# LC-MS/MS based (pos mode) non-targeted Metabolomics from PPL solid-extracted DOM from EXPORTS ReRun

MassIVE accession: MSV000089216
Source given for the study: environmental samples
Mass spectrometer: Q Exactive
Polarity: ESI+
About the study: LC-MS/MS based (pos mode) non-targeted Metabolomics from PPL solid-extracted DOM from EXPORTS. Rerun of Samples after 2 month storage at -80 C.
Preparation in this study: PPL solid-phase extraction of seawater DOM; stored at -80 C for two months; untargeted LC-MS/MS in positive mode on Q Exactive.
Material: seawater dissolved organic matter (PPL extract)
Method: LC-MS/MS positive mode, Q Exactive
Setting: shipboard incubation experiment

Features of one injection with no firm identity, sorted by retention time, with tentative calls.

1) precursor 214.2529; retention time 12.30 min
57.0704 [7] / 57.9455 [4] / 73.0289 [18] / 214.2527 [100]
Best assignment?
Ion formula C14H32N+; adduct and structure open.

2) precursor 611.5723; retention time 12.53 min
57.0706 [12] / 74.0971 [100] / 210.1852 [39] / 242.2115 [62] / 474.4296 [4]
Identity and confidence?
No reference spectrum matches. Formula candidates: C37H75N2O4+ 0.77. If C37H75N2O4+: peaks explained: 242.2115 C14H28NO2+, 210.1852 C13H24NO+, 74.0971 C4H12N+, 57.0706 C4H9+.

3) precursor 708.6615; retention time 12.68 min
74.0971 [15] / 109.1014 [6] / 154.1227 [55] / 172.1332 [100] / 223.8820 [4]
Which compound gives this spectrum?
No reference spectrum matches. Formula candidates: C43H86N3O4+ 0.08. Fragments with one fitting formula: 172.1332 C9H18NO2+, 154.1227 C9H16NO+, 109.1014 C8H13+.
